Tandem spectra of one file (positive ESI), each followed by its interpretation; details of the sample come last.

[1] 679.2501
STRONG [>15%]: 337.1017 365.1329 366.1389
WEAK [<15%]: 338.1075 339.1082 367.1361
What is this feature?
Formula candidates: C40H39O10+ (score 0.35, explains 100%). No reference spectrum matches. It comes off at 1 s.

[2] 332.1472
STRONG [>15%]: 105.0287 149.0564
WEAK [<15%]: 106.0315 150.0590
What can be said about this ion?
Ion formula C18H22NO5+; adduct and structure open. A better scan would help confirm this. Much of the strong signal is not assigned to this ion. It comes off at 2 s.

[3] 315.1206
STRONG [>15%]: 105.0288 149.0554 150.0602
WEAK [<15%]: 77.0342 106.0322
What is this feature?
Ion formula C18H19O5+; adduct and structure open. A better scan would help confirm this. Much of the strong signal is not assigned to this ion. It comes off at 2 s.

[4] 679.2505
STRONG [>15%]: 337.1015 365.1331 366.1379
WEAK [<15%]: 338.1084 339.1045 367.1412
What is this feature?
Formula candidates: C26H44N2NaO17+ (score 0.08, explains 100%). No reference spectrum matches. It comes off at 34 s.

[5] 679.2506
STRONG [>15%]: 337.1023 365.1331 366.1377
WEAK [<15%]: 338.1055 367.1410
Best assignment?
Formula candidates: C26H44N2NaO17+ (score 0.10, explains 100%). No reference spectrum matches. It comes off at 36 s.

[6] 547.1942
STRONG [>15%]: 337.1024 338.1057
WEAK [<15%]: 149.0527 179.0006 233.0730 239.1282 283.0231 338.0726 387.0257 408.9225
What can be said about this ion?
Formula candidates: C23H35N2O11S+ (score 0.12, explains 69%). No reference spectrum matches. It comes off at 76 s.

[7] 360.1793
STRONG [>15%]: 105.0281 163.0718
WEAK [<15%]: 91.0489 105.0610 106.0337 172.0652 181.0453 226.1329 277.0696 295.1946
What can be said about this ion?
Best ion formula, uncertain: C20H26NO5+. A better scan would help confirm this. Much of the strong signal is not assigned to this ion. It comes off at 166 s.

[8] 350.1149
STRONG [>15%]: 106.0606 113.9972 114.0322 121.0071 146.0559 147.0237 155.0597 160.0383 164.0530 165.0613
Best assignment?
Tentatively Ampicillin, CC1(C)SC2C(NC(=O)C(N)c3ccccc3)C(=O)N2C1C(=O)O or a related isomer (C16H19N3O4S, [M+H]+). It comes off at 182 s.

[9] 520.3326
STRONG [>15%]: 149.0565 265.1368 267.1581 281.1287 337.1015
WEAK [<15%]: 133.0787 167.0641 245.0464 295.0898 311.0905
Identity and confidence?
Best ion formula, uncertain: C22H50NO12+. A better scan would help confirm this. Much of the strong signal is not assigned to this ion. It comes off at 191 s.

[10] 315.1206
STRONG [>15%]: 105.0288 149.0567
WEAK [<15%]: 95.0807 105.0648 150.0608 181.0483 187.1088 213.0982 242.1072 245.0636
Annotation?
Ion formula C18H19O5+; adduct and structure open. Much of the strong signal is not assigned to this ion. It comes off at 194 s.

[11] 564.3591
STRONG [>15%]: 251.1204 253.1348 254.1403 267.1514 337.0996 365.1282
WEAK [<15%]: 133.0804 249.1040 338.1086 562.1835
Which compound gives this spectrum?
Best ion formula, uncertain: C24H54NO13+. A better scan would help confirm this. It comes off at 198 s.

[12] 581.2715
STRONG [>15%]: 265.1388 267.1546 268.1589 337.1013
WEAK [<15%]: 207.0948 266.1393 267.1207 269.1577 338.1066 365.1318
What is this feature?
Best ion formula, uncertain: C31H42NaO9+. A better scan would help confirm this. It comes off at 200 s.

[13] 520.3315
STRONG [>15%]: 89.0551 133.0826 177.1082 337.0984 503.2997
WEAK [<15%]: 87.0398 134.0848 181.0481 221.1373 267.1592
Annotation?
Ion formula C22H50NO12+; adduct and structure open. A better scan would help confirm this. Much of the strong signal is not assigned to this ion. It comes off at 205 s.

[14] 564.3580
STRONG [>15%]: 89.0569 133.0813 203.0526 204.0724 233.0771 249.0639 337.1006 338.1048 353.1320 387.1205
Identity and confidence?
Ion formula C24H54NO13+; adduct and structure open. A better scan would help confirm this. It comes off at 206 s.

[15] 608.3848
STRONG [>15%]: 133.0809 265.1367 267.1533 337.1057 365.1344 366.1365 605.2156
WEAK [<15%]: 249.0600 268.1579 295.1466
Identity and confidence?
Best ion formula, uncertain: C26H58NO14+. A better scan would help confirm this. Much of the strong signal is not assigned to this ion. It comes off at 206 s.

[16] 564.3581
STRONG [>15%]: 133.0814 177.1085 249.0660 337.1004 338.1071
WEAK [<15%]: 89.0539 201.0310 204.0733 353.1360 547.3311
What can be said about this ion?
Ion formula C24H54NO13+; adduct and structure open. A better scan would help confirm this. It comes off at 207 s.

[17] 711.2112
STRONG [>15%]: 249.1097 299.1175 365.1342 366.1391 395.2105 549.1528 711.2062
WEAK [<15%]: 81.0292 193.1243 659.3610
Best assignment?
Best ion formula, uncertain: C30H40NaO18+. A better scan would help confirm this. Estimated probability 0.89. It comes off at 212 s.
Assigned peaks: 249.1097 C12H18NaO4+; 365.1342 C20H22NaO5+; 366.1391 C29H18+•; 711.2062 C30H40NaO18+ precursor

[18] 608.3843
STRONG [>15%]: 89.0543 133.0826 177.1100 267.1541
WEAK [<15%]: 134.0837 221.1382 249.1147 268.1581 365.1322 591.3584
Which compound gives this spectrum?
Best ion formula, uncertain: C26H58NO14+. Much of the strong signal is not assigned to this ion. It comes off at 215 s.

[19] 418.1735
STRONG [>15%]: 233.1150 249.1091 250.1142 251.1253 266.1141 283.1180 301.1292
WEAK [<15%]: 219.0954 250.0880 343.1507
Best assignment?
Tentatively COCCC(CC1(C(=O)NCCCc2ccc(Cl)cc2)CCCC1)C(=O)O (C21H30ClNO4, [M+Na]+). Estimated probability 0.60. It comes off at 217 s.
Assigned peaks: 233.1150 C12H18NaO3+; 249.1091 C12H18NaO4+; 251.1253 C12H20NaO4+; 283.1180 C15H18NNaO3+•

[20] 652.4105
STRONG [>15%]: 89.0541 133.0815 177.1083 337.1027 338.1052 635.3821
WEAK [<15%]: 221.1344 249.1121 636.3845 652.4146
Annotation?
Ion formula C28H62NO15+; adduct and structure open. A better scan would help confirm this. It comes off at 217 s.

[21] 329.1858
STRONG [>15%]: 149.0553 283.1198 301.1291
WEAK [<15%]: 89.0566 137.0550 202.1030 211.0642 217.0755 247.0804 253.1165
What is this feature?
Best ion formula, uncertain: C19H25N2O3+. A better scan would help confirm this. Much of the strong signal is not assigned to this ion. It comes off at 218 s.

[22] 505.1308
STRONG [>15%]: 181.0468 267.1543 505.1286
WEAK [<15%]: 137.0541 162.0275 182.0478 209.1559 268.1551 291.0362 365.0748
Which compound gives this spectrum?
Best ion formula, uncertain: C22H26NaO12+. A better scan would help confirm this. It comes off at 219 s.

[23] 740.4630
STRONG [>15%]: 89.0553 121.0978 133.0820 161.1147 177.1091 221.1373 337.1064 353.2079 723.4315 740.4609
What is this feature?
Best ion formula, uncertain: C32H70NO17+. It comes off at 222 s.

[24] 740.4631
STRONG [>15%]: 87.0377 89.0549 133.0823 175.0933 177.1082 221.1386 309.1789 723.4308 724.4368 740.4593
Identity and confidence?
Best ion formula, uncertain: C32H70NO17+. A better scan would help confirm this. Much of the strong signal is not assigned to this ion. It comes off at 223 s.

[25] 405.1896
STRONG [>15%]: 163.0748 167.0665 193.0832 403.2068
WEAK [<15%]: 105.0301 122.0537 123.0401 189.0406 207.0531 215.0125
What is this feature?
Ion C22H29O7+, likely [M+H]+ of C22H28O7; structure open. Much of the strong signal is not assigned to this ion. It comes off at 225 s.

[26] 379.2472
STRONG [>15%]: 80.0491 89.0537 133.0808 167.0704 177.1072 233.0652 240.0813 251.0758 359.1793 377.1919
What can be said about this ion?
Small ions: 167.0704 C9H11O3+, 80.0491 C5H6N+. Formula: undetermined. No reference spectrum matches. It comes off at 225 s.

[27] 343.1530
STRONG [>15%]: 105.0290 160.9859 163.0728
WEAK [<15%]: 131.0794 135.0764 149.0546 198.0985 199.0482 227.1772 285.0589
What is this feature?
Ion formula C20H23O5+; adduct and structure open. Much of the strong signal is not assigned to this ion. It comes off at 301 s.

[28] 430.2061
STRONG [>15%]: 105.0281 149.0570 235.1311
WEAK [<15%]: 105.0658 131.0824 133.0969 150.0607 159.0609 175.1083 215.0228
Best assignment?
Best ion formula, uncertain: C20H32NO9+. This ion alone may not settle the call. Much of the strong signal is not assigned to this ion. It comes off at 302 s.

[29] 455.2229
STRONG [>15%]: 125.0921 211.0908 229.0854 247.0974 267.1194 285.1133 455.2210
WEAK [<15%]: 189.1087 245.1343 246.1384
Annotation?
Best ion formula, uncertain: C21H36NaO9+. This ion alone may not settle the call. It comes off at 307 s.

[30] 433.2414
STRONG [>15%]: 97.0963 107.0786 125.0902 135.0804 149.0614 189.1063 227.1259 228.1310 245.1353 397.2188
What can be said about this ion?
Best ion formula, uncertain: C21H37O9+. A better scan would help confirm this. Much of the strong signal is not assigned to this ion. It comes off at 309 s.

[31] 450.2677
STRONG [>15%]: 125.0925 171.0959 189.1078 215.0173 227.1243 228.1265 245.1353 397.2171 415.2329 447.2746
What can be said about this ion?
Best ion formula, uncertain: C21H40NO9+. A better scan would help confirm this. Much of the strong signal is not assigned to this ion. It comes off at 313 s.

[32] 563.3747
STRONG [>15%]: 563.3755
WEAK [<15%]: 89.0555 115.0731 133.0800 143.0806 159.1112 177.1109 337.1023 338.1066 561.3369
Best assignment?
Small ions: 143.0806 C6H11N2O2+. Formula: undetermined. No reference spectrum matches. It comes off at 314 s.

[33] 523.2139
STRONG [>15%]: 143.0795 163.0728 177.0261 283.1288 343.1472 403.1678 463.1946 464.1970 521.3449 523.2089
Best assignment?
Losses from the precursor: C2H4O2 to 463.1946. Formula: undetermined. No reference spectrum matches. It comes off at 316 s.

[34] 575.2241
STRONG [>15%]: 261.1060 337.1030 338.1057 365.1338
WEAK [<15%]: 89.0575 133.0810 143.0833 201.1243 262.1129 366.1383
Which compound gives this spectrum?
Best ion formula, uncertain: C31H36NaO9+. Estimated probability 0.60. It comes off at 317 s.
Assigned peaks: 201.1243 C12H18NaO+; 337.1030 C18H18NaO5+; 365.1338 C20H22NaO5+

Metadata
Organism or sample type: Homo sapiens
Acquired on: maXis
Study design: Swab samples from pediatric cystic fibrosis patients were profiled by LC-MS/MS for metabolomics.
Clinical group: pediatric cystic fibrosis
Method: maXis LC-MS/MS
Data set: Pediatric CF samples
Keywords: Cystic fibrosis, pediatric
